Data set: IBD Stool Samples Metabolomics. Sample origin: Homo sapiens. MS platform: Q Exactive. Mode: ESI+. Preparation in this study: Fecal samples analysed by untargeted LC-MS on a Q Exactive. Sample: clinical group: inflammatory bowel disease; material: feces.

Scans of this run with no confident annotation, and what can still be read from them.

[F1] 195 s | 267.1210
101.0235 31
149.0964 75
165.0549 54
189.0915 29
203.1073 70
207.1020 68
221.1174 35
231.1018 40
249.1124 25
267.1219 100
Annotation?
Small ions: 149.0964 C10H13O+, 101.0235 C4H5O3+. Formula: undetermined. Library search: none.

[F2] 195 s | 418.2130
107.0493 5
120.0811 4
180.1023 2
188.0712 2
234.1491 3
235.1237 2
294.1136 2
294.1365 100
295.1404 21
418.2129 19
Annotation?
Ranked ion formulas (unconfirmed): C25H28N3O3+ (86% of fragment height). Top candidate: [M+H]+ of C25H27N3O3. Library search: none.

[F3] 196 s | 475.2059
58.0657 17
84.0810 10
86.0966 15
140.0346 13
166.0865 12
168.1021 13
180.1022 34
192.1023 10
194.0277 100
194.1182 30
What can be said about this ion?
Small ions: 140.0346 C6H6NO3+, 86.0966 C5H12N+, 84.0810 C5H10N+, 58.0657 C3H8N+. Ranked ion formulas (unconfirmed): C28H31N2O3S+ (92% of fragment height). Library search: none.

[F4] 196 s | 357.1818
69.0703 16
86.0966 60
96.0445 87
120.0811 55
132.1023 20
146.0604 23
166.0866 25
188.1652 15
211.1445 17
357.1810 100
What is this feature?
Best ion formula, uncertain: C20H25N2O4+. Estimated probability 0.56.
Peak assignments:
69.0703 C5H9+
86.0966 C5H12N+
96.0445 C5H6NO+
120.0811 C8H10N+
132.1023 C6H14NO2+
146.0604 C9H8NO+
166.0866 C9H12NO2+
211.1445 C11H19N2O2+
357.1810 precursor

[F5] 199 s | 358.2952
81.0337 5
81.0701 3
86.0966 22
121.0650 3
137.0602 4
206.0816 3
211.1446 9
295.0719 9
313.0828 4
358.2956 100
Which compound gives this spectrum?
Best ion formula, uncertain: C20H40NO4+. The call may need more than this one scan. Estimated probability 0.52.
Peak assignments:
81.0337 C5H5O+
81.0701 C6H9+
121.0650 C8H9O+
137.0602 C8H9O2+
358.2956 precursor

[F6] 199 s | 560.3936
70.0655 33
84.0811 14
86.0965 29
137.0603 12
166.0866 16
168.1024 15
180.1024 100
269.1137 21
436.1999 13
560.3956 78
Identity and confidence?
Small ions: 168.1024 C9H14NO2+, 137.0603 C8H9O2+, 86.0965 C5H12N+, 84.0811 C5H10N+, 70.0655 C4H8N+. Possible markers: 86.0965 (leucine or isoleucine immonium), 70.0655 (proline immonium). Formula: undetermined. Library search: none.

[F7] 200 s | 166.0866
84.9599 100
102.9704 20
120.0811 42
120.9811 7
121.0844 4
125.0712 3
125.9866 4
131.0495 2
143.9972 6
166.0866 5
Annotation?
The ion is C9H12NO2+. May be an in-source fragment. Some main peaks are unassigned, so the spectrum may be mixed.

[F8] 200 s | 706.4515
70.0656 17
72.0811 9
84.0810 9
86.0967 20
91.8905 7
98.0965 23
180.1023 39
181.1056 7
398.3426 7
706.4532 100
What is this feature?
Small ions: 98.0965 C6H12N+, 86.0967 C5H12N+, 84.0810 C5H10N+, 72.0811 C4H10N+, 70.0656 C4H8N+. Possible markers: 86.0967 (leucine or isoleucine immonium), 84.0810 (lysine or pipecolate immonium), 70.0656 (proline immonium). Formula: undetermined. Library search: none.

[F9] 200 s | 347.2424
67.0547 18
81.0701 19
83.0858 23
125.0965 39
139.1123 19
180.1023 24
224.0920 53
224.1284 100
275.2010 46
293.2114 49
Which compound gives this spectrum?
Ion C18H35O6+, likely [M+H]+ of C18H34O6; structure open. Estimated probability 0.94.
Peak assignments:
67.0547 C5H7+
81.0701 C6H9+
83.0858 C6H11+
125.0965 C8H13O+
139.1123 C9H15O+
275.2010 C18H27O2+ (H8O4 lost)
293.2114 C18H29O3+ (3 H2O lost)

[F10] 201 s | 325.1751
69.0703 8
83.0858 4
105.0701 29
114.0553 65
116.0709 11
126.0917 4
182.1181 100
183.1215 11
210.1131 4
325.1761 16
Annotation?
Ranked ion formulas (unconfirmed): C16H25N2O5+ (86% of fragment height). Top candidate: [M+H]+ of C16H24N2O5. If C16H25N2O5+: fragment formulas: 210.1131 C11H16NO3+, 182.1181 C10H16NO2+, 126.0917 C7H12NO+, 116.0709 C5H10NO2+, 114.0553 C5H8NO2+, 105.0701 C8H9+, 83.0858 C6H11+, 69.0703 C5H9+. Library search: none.

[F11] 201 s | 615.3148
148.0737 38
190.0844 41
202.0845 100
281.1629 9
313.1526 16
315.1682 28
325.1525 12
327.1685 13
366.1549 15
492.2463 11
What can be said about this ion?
[M+Na]+ of C33H44N4O6; best candidate, uncertain: Urobilinogen, CCC1=C(C)C(Cc2[nH]c(Cc3[nH]c(CC4NC(=O)C(C)=C4CC)c(C)c3CCC(=O)O)c(CCC(=O)O)c2C)NC1=O. Class: Tetrapyrroles and derivatives. Estimated probability 0.63.
Possible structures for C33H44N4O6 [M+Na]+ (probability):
Urobilinogen, CCC1=C(C)C(Cc2[nH]c(Cc3[nH]c(CC4NC(=O)C(C)=C4CC)c(C)c3CCC(=O)O)c(CCC(=O)O)c2C)NC1=O (63%)
CCC1=C(C)C(Cc2[nH]c(Cc3[nH]c(CC4NC(=O)C(CC)=C4C)c(C)c3CCC(=O)O)c(CCC(=O)O)c2C)NC1=O (4%)
none of these (33%)
Peak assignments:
148.0737 C7H11NNaO+
190.0844 C9H13NNaO2+
202.0845 C10H13NNaO2+
281.1629 C16H22N2NaO+
313.1526 C16H22N2NaO3+
327.1685 C17H24N2NaO3+
492.2463 C26H35N3NaO5+

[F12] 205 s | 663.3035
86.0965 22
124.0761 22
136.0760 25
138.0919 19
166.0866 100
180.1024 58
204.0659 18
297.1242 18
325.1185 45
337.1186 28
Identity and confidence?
Ion C35H43N4O9+, likely [M+H]+ of C35H42N4O9; structure open. Estimated probability 0.71.
Possible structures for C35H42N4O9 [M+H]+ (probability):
COC(=O)C1C(=O)c2c([nH]c(Cc3[nH]c(C=O)c(C)c3CCO)c2C)C1c1[nH]c(CC2NC(=O)C(CCO)=C2C)c(C)c1CCC(=O)O (in silico) (13%)
CC(=O)CCc1c(C2c3[nH]c(Cc4[nH]c(C=O)c(C)c4CCO)c(C)c3C(=O)C2C(=O)O)[nH]c(CC2NC(=O)C(C(O)CO)=C2C)c1C (3%)
none of these (84%)
Peak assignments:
86.0965 C5H12N+
124.0761 C7H10NO+
136.0760 C8H10NO+
138.0919 C8H12NO+
166.0866 C9H12NO2+
180.1024 C10H14NO2+
204.0659 C11H10NO3+
297.1242 C17H17N2O3+
325.1185 C18H17N2O4+
337.1186 C19H17N2O4+

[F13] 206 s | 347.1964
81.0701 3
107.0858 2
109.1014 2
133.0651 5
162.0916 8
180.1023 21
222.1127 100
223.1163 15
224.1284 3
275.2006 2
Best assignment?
Ranked ion formulas (unconfirmed): C19H27N2O4+ (83% of fragment height). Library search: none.

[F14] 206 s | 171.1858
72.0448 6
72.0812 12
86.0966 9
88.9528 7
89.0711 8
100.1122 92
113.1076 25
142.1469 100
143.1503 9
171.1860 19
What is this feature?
Ion C10H23N2+, likely [M+H]+ of C10H22N2; structure open. Estimated probability 0.88.
Possible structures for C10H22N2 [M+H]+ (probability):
N,N,N',N'-tetraethylethene-1,2-diamine, CCN(C=CN(CC)CC)CC (17%)
none of these (83%)
Peak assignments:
72.0812 C4H10N+ (C6H13N lost)
86.0966 C5H12N+ (C5H11N lost)
100.1122 C6H14N+ (C4H9N lost)
113.1076 C6H13N2+ (C4H10 lost)
171.1860 precursor

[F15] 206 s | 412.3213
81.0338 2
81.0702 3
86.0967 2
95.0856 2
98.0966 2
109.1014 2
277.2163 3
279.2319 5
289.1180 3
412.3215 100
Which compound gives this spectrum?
Best ion formula, uncertain: C27H42NO2+. Estimated probability 0.86.
Possible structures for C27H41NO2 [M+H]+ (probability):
Cyclopamine, CC1=C2CC3C(CC=C4CC(O)CCC43C)C2CCC12OC1CC(C)CNC1C2C (30%)
CC1=C2CC3C(CC=C4CC(O)CCC43C)C2CC2OC3CC(C)CNC3C(C)C12 (8%)
none of these (62%)
Peak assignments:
81.0338 C5H5O+
81.0702 C6H9+
86.0967 C5H12N+
95.0856 C7H11+
98.0966 C6H12N+
109.1014 C8H13+
277.2163 C18H29O2+
279.2319 C18H31O2+
412.3215 precursor
